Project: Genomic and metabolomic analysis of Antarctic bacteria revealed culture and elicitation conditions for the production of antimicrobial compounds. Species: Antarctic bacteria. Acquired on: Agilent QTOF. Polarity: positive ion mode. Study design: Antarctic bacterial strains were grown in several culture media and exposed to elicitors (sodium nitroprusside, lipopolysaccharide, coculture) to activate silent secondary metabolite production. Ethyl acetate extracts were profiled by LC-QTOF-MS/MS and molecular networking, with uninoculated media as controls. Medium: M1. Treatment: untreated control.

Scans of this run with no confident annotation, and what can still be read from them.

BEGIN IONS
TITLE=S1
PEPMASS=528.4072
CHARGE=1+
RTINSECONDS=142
133.0845 100 C6H13O3+
89.0592 87 C4H9O2+
185.1891 44 C12H25O+
229.2146 38 C14H29O2+
57.0689 26 C4H9+
511.3821 22 C26H55O9+
73.0671 19
177.1177 17
118.0932 17
90.0628 16
END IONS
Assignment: [M+NH4]+ of C26H54O9; a weak lead is CCCCCCCCCCOCCOCCOCCOCCOCCOCCOCCOCCO or something close to it. Estimated probability 0.66.
Structure candidates for C26H54O9 [M+NH4]+, most likely first: 0.66 CCCCCCCCCCOCCOCCOCCOCCOCCOCCOCCOCCO; 0.34 other

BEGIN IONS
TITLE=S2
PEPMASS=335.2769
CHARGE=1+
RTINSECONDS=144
57.0699 100 C4H9+
89.0613 44
71.0851 33 C5H11+
72.0888 14
93.0677 9
69.0692 6 C5H9+
58.0715 6
86.1052 6
85.1018 5 C6H13+
145.0764 4
END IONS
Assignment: C18H39O5+; most likely C18H38O5 as [M+H]+. No structure assigned. A better scan would help confirm this. Estimated probability 0.85.
Structure candidates for C18H38O5 [M+H]+, most likely first: 0.35 2-[2-[2-(2-decoxyethoxy)ethoxy]ethoxy]ethanol, CCCCCCCCCCOCCOCCOCCOCCO; 0.03 2-[2-[2-[2-(6-ethyloctoxy)ethoxy]ethoxy]ethoxy]ethanol, CCC(CC)CCCCCOCCOCCOCCOCCO; 0.03 2-[2-[2-[2-(3-methylnonoxy)ethoxy]ethoxy]ethoxy]ethanol, CCCCCCC(C)CCOCCOCCOCCOCCO; 0.03 2-[2-[2-[2-(2-methylnonoxy)ethoxy]ethoxy]ethoxy]ethanol, CCCCCCCC(C)COCCOCCOCCOCCO; 0.03 2-[2-[2-[2-(8-methylnonoxy)ethoxy]ethoxy]ethoxy]ethanol, CC(C)CCCCCCCOCCOCCOCCOCCO; 0.53 other

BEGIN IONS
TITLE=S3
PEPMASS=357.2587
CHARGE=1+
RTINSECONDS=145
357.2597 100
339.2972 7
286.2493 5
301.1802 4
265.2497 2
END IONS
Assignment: Tentative composition C20H37O5+. A better scan would help confirm this.

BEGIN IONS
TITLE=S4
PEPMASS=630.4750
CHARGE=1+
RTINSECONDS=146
630.4804 100 C31H68NO11+ precursor
613.4509 10 C31H65O11+
89.0596 7 C4H9O2+
133.0868 6 C6H13O3+
71.0862 4 C5H11+
177.1085 3
459.2841 3
614.4517 3
615.4503 2
243.2326 2 C15H31O2+
END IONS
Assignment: C31H68NO11+; most likely C31H64O11 as [M+NH4]+. No structure assigned. A better scan would help confirm this. Estimated probability 0.86.
Structure candidates for C31H64O11 [M+NH4]+, most likely first: 0.42 CCCCCCCCCCCOCCOCCOCCOCCOCCOCCOCCOCCOCCOCCO; 0.05 CCCCCCOCCOCCOCCOCCOCCOCCOCCOCCOCCOCCOCCCCC; 0.04 CCCCCC(CCCCC)OCCOCCOCCOCCOCCOCCOCCOCCOCCOCCO; 0.04 CCCCCCCCCCCCCOC(O)COCCOCCOCCOCCOCCOCCOCCOCCO; 0.03 CCCCCCCOCCOCCOCCOCCOCCOCCOCCOCCOCCOCCOCCCC; 0.42 other

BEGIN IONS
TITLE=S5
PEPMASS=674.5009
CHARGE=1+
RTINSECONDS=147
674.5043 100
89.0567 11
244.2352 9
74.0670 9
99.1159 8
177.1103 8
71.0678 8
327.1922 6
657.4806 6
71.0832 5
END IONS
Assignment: Composition C33H72NO12+; not identified further. A better scan would help confirm this.

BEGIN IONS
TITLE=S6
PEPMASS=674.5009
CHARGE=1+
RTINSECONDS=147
89.0600 100 C4H9O2+
57.0695 43 C4H9+
71.0837 43 C5H11+
133.0853 30 C6H13O3+
177.1093 29
117.0890 23 C6H13O2+
156.1816 23
134.0881 17
85.1013 17 C6H13+
334.1544 16
END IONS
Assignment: [M+NH4]+ of C33H68O12; a weak lead is CCCCCCCCCCCOCCOCCOCCOCCOCCOCCOCCOCCOCCOCCOCCO or something close to it. Estimated probability 0.61.
Structure candidates for C33H68O12 [M+NH4]+, most likely first: 0.61 CCCCCCCCCCCOCCOCCOCCOCCOCCOCCOCCOCCOCCOCCOCCO; 0.39 other

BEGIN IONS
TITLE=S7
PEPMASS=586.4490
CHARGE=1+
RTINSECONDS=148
89.0614 100
133.0841 45 C6H13O3+
71.0836 34
57.0704 32 C4H9+
85.1000 31 C6H13+
131.0697 19 C6H11O3+
113.0599 12 C6H9O2+
243.2320 10 C15H31O2+
99.1143 8
234.0946 8 C9H16NO6+
END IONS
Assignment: Composition C29H64NO10+; not identified further. Class: Organooxygen compounds. Estimated probability 1.00.

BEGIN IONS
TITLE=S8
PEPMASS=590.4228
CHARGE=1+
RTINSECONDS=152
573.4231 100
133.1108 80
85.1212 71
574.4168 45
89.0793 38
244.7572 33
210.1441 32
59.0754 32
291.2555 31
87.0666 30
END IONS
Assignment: Tentative composition C31H60NO9+. A better scan would help confirm this.

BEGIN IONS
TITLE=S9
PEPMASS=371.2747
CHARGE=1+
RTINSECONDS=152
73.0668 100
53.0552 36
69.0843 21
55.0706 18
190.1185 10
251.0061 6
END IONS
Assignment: Composition C19H40NaO5+; not identified further. This ion alone may not settle the call. Some main peaks are unassigned, so the spectrum may be mixed.

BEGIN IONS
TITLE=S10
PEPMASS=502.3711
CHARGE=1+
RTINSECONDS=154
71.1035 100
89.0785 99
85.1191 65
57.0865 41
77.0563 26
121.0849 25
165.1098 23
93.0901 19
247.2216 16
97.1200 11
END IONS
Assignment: Tentative composition C27H52NO7+. A better scan would help confirm this. Some main peaks are unassigned, so the spectrum may be mixed.

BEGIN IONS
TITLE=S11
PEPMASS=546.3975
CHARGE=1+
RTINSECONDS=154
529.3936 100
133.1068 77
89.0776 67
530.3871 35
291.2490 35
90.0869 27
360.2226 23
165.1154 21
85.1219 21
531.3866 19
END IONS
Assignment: Tentative composition C29H56NO8+. A better scan would help confirm this.

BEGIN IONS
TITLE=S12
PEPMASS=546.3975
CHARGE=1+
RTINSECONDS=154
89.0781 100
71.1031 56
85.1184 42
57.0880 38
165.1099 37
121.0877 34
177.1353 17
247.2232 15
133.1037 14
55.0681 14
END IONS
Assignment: Composition C29H56NO8+; not identified further. A better scan would help confirm this. Some main peaks are unassigned, so the spectrum may be mixed.

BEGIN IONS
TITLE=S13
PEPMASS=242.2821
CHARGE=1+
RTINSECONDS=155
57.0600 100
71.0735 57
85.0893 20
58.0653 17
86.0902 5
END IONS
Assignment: Tentative composition C16H36N+. A better scan would help confirm this. Some main peaks are unassigned, so the spectrum may be mixed.

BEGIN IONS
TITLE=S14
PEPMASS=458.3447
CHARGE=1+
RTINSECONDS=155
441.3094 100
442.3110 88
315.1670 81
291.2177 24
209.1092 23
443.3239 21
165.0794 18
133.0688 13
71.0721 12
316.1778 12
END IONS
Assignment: Candidate ion formulas, none certain: C25H48NO6+ (score 0.36, explains 72%). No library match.

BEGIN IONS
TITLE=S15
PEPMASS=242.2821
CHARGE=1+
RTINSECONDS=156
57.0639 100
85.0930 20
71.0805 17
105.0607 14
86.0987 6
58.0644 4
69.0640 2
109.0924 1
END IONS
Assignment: Composition C16H36N+; not identified further. A better scan would help confirm this. Some main peaks are unassigned, so the spectrum may be mixed.

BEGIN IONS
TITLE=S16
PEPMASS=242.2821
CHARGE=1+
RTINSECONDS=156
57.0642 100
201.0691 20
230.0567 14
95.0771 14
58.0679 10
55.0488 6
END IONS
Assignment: Tentative composition C16H36N+. Some main peaks are unassigned, so the spectrum may be mixed.

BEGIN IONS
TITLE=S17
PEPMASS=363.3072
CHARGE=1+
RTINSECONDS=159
57.0689 100 C4H9+
89.0599 27
71.0852 26 C5H11+
90.0605 21
58.0726 15
85.0996 15 C6H13+
359.8647 11
163.0202 9
287.9461 8
268.1983 7
END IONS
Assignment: [M+H]+ of C20H42O5; probably 3,6,9,12-Tetraoxatetracosan-1-ol, CCCCCCCCCCCCOCCOCCOCCOCCO or a near isomer. A better scan would help confirm this. Estimated probability 0.72.
Structure candidates for C20H42O5 [M+H]+, most likely first: 0.42 3,6,9,12-Tetraoxatetracosan-1-ol, CCCCCCCCCCCCOCCOCCOCCOCCO; 0.58 other

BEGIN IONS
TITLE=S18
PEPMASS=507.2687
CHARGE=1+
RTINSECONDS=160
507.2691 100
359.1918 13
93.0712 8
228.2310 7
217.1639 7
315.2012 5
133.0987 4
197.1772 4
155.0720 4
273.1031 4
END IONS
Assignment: Tentative composition C29H40NaO6+. A better scan would help confirm this.

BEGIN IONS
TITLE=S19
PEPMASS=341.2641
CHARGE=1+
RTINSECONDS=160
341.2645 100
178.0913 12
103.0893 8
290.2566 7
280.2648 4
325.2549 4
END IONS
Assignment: Tentative composition C18H38NaO4+. This ion alone may not settle the call.

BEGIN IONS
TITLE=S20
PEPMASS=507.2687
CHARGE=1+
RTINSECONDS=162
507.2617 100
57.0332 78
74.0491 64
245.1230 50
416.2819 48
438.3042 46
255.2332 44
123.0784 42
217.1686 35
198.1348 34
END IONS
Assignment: Low-mass fragments fit 57.0332 C3H5O+. Formula: undetermined. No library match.

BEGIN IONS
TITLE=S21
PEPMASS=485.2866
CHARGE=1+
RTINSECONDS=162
133.0995 100 C10H13+
485.2835 19 C29H41O6+ precursor
134.1038 12
333.1654 10 C19H25O5+
173.1103 6
91.0543 4 C7H7+
351.1749 4
57.0318 4
189.1065 4
93.0145 3
END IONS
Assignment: Tentatively CCCc1ccc(C2OC(C(O)CO)C3OC(c4ccc(CCC)cc4)OC(CCC)C3O2)cc1 (C29H40O6, [M+H]+). Class: Benzene and substituted derivatives. Estimated probability 0.61.
Structure candidates for C29H40O6 [M+H]+, most likely first: 0.61 CCCc1ccc(C2OC(C(O)CO)C3OC(c4ccc(CCC)cc4)OC(CCC)C3O2)cc1; 0.39 other

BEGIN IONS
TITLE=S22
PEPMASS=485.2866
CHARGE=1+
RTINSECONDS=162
133.1017 100 C10H13+
91.0548 54 C7H7+ benzyl/tropylium
134.1031 19
105.0714 12
73.0282 12 C3H5O2+
93.0672 11
92.0564 11
81.0309 8
69.0692 7 C5H9+
135.1101 6
END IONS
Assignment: [M+H]+ of C29H40O6, probably CCCc1ccc(C2OC(C(O)CO)C3OC(c4ccc(CCC)cc4)OC(CCC)C3O2)cc1. Estimated probability 0.83.
Structure candidates for C29H40O6 [M+H]+, most likely first: 0.83 CCCc1ccc(C2OC(C(O)CO)C3OC(c4ccc(CCC)cc4)OC(CCC)C3O2)cc1; 0.17 other

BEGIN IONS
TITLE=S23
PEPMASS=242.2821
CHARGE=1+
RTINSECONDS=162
57.0702 100 C4H9+
71.0850 55 C5H11+
141.0744 10
58.0723 8
225.8105 7
242.2805 7
135.1131 6
85.1011 6 C6H13+
119.0656 6
186.1405 5
END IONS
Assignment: Composition C16H36N+; not identified further. A better scan would help confirm this. Estimated probability 0.98.

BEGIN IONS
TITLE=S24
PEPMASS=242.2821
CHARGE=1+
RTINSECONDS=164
57.0704 100 C4H9+
144.0947 16
172.0487 11
71.0822 11
144.0791 8
227.1047 7
146.0994 6
END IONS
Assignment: Composition C16H36N+; not identified further. A better scan would help confirm this. Estimated probability 0.98.

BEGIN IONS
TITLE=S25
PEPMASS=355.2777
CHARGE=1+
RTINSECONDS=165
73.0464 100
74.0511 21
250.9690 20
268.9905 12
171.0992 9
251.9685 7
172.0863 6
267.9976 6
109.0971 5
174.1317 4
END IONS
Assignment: Reads as siloxane background ion. A better scan would help confirm this. Estimated probability 0.93.

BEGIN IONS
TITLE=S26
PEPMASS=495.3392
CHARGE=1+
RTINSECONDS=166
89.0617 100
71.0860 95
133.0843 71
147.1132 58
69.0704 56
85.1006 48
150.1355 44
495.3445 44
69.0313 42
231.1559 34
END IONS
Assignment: Low-mass fragments fit 85.1006 C6H13+, 71.0860 C5H11+, 69.0704 C5H9+. Formula: undetermined. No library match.

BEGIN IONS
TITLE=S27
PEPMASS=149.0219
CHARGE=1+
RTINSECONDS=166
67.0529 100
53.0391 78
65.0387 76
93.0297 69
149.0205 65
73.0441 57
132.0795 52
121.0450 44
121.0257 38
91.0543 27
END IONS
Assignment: Low-mass fragments fit 65.0387 C5H5+, 53.0391 C4H5+. Formula: undetermined. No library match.

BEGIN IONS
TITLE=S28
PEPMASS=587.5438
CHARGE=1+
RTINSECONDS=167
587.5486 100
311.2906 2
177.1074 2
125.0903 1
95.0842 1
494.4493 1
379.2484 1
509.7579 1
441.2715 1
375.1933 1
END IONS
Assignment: Composition C36H72N2NaO2+; not identified further. This ion alone may not settle the call.

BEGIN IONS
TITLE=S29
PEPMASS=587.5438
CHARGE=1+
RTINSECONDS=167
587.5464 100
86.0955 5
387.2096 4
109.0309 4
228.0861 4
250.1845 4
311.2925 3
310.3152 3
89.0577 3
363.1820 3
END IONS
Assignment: Composition C36H72N2NaO2+; not identified further. This ion alone may not settle the call.

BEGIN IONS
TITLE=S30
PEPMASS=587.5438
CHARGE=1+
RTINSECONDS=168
587.5490 100 C36H72N2NaO2+ precursor
59.0610 23 C2H7N2+
60.0590 4
254.0487 3
454.1030 2
571.5203 2 C35H68N2NaO2+
60.0672 2
477.8332 1
415.3189 1
243.0707 1
END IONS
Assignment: [M+Na]+ of C36H72N2O2; a weak lead is N-[2-(hexadecanoylamino)ethyl]octadecanamide, CCCCCCCCCCCCCCCCCC(=O)NCCNC(=O)CCCCCCCCCCCCCCC or something close to it. This ion alone may not settle the call. Estimated probability 0.69.
